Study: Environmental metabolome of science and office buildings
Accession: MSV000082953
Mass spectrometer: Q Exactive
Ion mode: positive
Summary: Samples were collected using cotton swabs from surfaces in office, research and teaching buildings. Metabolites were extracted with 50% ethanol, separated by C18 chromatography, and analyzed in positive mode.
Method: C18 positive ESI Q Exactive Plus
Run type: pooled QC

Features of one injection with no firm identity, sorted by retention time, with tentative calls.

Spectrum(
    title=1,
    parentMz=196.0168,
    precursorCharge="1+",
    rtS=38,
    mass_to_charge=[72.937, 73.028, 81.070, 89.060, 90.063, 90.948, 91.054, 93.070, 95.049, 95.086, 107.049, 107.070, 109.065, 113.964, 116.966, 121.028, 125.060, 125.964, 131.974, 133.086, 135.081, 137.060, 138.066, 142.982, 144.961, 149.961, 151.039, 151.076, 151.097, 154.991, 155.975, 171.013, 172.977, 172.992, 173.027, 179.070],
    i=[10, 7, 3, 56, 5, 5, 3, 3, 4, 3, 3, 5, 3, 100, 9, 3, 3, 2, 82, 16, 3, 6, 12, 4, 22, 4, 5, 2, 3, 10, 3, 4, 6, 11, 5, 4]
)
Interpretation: Reads as metal adduct ion.

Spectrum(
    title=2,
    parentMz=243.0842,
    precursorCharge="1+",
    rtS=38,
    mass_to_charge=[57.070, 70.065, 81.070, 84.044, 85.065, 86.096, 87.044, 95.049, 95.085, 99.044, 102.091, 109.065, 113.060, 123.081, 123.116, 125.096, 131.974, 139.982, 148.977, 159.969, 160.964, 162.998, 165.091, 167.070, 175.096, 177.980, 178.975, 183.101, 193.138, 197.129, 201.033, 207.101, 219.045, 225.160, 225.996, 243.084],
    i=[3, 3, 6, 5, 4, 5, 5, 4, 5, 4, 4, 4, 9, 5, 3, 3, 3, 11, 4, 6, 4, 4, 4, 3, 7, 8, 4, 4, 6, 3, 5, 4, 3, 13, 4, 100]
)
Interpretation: By mass alone: 125.096 C8H13O+, 113.060 C6H9O2+, 99.044 C5H7O2+, 95.085 C7H11+, 87.044 C4H7O2+, 85.065 C5H9O+, 84.044 C4H6NO+, 81.070 C6H9+, 70.065 C4H8N+, 57.070 C4H9+.

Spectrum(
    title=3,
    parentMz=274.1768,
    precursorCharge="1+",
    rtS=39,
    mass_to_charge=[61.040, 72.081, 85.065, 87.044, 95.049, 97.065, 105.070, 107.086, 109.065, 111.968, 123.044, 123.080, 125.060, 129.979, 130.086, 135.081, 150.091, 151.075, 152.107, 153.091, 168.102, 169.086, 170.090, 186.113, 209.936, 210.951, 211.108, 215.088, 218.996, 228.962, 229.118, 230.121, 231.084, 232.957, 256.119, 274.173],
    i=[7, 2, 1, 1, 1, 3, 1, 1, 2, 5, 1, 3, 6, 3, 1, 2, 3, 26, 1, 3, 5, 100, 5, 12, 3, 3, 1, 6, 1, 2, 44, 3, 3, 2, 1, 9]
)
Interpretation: Ranked ion formulas (unconfirmed): C12H24N3O4+ (score 0.43, explains 73%). Precursor loses C2H7N to 229.118. By mass alone: 125.060 C7H9O2+.

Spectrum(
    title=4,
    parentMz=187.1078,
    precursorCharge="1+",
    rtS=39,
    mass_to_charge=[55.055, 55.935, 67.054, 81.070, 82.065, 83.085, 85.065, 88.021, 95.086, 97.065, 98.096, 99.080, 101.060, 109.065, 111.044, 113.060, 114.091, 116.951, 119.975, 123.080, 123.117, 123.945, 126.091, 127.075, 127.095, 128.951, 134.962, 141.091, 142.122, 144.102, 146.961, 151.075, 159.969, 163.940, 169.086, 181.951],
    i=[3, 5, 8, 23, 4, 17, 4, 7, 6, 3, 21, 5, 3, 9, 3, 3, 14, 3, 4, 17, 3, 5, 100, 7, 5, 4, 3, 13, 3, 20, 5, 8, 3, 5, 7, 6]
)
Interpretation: Ion C8H15N2O3+, likely [M+H]+ of C8H14N2O3; structure open.
Peaks:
- m/z 67.054 C5H7+
- m/z 81.070 C6H9+
- m/z 82.065 C5H8N+
- m/z 83.085 C6H11+
- m/z 85.065 C5H9O+
- m/z 95.086 C7H11+ (CH4N2O3 lost)
- m/z 98.096 C6H12N+ (C2H3NO3 lost)
- m/z 99.080 C6H11O+ (C2H4N2O2 lost)
- m/z 109.065 C7H9O+ (CH6N2O2 lost)
- m/z 114.091 C6H12NO+ (C2H3NO2 lost)
- m/z 126.091 C7H12NO+ (CH3NO2 lost)
- m/z 127.075 C7H11O2+ (CH4N2O lost)
- m/z 144.102 C7H14NO2+ (HNCO lost)

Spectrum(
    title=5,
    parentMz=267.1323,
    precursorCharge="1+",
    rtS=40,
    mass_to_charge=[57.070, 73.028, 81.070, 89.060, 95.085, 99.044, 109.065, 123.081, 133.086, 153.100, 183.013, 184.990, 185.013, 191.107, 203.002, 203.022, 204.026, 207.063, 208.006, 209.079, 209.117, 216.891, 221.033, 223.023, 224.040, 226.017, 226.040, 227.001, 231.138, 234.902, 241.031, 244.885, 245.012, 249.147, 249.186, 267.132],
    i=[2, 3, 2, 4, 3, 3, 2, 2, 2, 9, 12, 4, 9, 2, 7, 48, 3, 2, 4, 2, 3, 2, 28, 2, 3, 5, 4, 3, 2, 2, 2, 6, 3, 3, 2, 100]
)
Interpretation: By mass alone: 99.044 C5H7O2+, 95.085 C7H11+, 89.060 C4H9O2+, 73.028 C3H5O2+.

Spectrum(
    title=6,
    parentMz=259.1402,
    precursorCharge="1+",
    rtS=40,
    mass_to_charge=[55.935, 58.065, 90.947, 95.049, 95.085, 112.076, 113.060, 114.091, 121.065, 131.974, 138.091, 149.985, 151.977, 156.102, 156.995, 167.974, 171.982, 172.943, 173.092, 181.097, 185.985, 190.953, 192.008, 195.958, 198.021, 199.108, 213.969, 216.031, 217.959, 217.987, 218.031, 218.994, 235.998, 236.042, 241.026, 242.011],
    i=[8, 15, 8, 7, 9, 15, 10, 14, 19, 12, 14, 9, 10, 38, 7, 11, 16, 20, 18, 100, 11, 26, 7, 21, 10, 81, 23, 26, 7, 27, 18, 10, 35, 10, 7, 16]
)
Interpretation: Ranked ion formulas (unconfirmed): C10H19N4O4+ (score 0.08, explains 49%). By mass alone: 173.092 C7H13N2O3+, 156.102 C8H14NO2+, 138.091 C8H12NO+, 121.065 C8H9O+, 114.091 C6H12NO+, 113.060 C6H9O2+, 112.076 C6H10NO+, 95.085 C7H11+, 95.049 C6H7O+, 58.065 C3H8N+.

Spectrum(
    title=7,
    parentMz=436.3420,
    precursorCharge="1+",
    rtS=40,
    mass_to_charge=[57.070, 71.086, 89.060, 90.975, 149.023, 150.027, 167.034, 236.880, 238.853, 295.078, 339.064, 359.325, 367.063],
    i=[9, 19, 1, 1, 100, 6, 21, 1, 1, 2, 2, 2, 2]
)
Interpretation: Ion C26H46NO4+, likely [M+NH4]+ of C26H42O4; structure open.
Candidates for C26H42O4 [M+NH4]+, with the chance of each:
- Dinonyl phthalate, CCCCCCCCCOC(=O)c1ccccc1C(=O)OCCCCCCCCC (0.11)
- Octyl decyl phthalate, CCCCCCCCCCOC(=O)c1ccccc1C(=O)OCCCCCCCC (0.05)
- 1-O-heptyl 2-O-undecyl benzene-1,2-dicarboxylate, CCCCCCCCCCCOC(=O)c1ccccc1C(=O)OCCCCCCC (0.04)
- bis(2-ethylheptyl) benzene-1,2-dicarboxylate, CCCCCC(CC)COC(=O)c1ccccc1C(=O)OCC(CC)CCCCC (0.03)
- not listed (0.77)
Peaks:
- m/z 57.070 C4H9+
- m/z 71.086 C5H11+
- m/z 149.023 C8H5O3+
- m/z 167.034 C8H7O4+

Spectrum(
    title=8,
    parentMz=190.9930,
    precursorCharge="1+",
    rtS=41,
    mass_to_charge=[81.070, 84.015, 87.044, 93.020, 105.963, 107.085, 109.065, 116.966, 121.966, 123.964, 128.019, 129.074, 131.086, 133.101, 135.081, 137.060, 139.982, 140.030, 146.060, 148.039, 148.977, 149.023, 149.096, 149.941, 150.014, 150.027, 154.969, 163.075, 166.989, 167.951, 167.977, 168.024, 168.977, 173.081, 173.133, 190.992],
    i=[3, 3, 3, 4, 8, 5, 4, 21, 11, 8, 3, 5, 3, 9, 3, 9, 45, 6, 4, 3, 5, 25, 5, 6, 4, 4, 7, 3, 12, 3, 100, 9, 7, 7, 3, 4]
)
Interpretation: Reads as inorganic or metal-containing ion.

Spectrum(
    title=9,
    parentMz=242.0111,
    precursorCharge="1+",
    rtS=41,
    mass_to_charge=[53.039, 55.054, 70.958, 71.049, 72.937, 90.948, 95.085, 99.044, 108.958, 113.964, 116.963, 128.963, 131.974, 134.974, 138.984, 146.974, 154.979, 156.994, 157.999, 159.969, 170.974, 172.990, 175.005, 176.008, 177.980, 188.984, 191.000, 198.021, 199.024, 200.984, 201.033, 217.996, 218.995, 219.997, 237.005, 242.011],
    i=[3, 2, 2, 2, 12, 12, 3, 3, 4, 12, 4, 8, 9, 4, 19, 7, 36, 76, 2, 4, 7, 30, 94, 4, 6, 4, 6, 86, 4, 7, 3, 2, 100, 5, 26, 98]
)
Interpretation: Probably not a sample metabolite as such: iron adduct ion, FeC8H12NO4+.

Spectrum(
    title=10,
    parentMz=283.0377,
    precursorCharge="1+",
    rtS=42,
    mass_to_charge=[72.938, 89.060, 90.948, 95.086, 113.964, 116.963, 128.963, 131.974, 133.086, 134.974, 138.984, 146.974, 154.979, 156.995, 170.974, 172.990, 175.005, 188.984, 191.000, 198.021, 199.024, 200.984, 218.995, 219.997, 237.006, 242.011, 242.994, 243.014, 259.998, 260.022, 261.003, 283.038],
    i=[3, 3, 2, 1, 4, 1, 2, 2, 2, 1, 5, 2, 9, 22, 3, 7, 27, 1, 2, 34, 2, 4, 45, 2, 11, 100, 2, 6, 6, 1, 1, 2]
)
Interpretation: Probably not a sample metabolite as such: iron adduct ion, FeC10H15N2O4+.

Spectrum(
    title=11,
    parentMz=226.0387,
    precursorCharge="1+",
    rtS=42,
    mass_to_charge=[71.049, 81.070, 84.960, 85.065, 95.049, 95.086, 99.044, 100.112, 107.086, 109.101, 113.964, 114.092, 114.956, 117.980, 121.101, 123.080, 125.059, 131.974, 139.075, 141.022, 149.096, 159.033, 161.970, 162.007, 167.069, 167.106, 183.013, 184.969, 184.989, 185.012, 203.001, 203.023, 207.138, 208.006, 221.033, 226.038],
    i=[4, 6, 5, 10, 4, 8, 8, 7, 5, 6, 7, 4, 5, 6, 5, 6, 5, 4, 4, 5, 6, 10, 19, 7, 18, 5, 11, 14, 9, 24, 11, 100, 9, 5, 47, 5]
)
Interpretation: By mass alone: 99.044 C5H7O2+, 85.065 C5H9O+, 81.070 C6H9+.

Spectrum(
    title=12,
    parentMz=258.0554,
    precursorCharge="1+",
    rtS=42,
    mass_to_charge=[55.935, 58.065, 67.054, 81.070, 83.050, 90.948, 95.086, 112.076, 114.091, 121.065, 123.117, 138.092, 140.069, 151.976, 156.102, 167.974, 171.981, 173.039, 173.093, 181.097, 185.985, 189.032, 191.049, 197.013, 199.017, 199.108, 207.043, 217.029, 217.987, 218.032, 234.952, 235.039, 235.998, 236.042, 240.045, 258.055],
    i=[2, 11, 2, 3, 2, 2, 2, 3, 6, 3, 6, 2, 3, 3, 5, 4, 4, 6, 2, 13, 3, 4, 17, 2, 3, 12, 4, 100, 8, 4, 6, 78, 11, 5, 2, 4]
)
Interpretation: By mass alone: 58.065 C3H8N+.

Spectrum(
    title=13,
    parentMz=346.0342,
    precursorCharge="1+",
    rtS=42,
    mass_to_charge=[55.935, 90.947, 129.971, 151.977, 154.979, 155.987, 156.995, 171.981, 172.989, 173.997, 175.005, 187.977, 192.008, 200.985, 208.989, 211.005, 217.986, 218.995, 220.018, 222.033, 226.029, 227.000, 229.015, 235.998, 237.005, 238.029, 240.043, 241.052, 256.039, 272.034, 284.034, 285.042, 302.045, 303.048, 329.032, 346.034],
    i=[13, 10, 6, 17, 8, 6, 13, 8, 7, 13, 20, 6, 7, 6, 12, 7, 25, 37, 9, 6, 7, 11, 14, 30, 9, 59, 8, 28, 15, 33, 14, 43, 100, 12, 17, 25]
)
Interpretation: Probably not a sample metabolite as such: iron adduct ion, FeC12H18O8+.

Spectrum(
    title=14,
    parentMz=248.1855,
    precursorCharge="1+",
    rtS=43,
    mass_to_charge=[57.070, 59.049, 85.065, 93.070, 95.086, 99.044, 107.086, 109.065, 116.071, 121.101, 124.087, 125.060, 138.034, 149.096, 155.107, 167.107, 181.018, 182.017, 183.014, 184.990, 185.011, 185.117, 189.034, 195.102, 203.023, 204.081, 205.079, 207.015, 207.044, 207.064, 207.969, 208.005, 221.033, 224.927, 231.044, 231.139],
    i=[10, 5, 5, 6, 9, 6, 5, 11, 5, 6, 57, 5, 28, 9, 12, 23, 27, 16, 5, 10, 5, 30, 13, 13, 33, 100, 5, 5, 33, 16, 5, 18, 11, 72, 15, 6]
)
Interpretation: Best ion formula, uncertain: C12H26NO4+. Some main peaks are unassigned, so the spectrum may be mixed.

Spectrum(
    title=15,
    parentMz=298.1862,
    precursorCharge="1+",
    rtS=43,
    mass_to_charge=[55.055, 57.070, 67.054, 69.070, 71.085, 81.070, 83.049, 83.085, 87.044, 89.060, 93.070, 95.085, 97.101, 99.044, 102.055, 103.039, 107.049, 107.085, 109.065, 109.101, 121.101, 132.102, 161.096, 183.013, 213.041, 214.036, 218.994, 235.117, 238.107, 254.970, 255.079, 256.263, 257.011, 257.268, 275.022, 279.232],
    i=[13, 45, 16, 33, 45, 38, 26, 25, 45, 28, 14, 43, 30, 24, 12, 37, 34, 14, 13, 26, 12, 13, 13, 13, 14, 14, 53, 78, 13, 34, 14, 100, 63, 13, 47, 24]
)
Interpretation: Ion C12H28NO7+, likely [M+NH4]+ of C12H24O7; structure open. A better scan would help confirm this.
Peaks:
- m/z 55.055 C4H7+
- m/z 57.070 C4H9+
- m/z 67.054 C5H7+
- m/z 69.070 C5H9+
- m/z 71.085 C5H11+
- m/z 81.070 C6H9+
- m/z 83.049 C5H7O+
- m/z 83.085 C6H11+
- m/z 87.044 C4H7O2+
- m/z 89.060 C4H9O2+
- m/z 93.070 C7H9+
- m/z 95.085 C7H11+
- m/z 97.101 C7H13+
- m/z 99.044 C5H7O2+
- m/z 103.039 C4H7O3+
- m/z 107.049 C7H7O+
- m/z 107.085 C8H11+
- m/z 109.065 C7H9O+
- m/z 109.101 C8H13+
- m/z 121.101 C9H13+
- m/z 161.096 C11H13O+
- m/z 235.117 C10H19O6+ (C2H9NO lost)

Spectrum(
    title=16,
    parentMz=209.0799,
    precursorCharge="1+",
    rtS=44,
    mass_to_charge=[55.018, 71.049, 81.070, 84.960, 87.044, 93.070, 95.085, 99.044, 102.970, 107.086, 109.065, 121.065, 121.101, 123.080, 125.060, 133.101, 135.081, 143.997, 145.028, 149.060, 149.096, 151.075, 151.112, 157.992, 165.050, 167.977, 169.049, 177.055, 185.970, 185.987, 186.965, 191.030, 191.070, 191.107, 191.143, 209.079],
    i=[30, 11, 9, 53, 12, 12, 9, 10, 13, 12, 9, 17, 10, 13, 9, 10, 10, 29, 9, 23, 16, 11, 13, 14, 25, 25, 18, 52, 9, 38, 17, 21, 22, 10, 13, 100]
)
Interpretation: Precursor loses H2O to 191.070, CH4O to 177.055, C2H4O2 to 149.060, C3H2O3 to 123.080. By mass alone: 149.096 C10H13O+, 135.081 C9H11O+, 133.101 C10H13+, 125.060 C7H9O2+, 123.080 C8H11O+, 121.101 C9H13+, 121.065 C8H9O+, 109.065 C7H9O+, 107.086 C8H11+, 99.044 C5H7O2+, 95.085 C7H11+, 93.070 C7H9+, 87.044 C4H7O2+, 81.070 C6H9+, 71.049 C4H7O+, 55.018 C3H3O+.
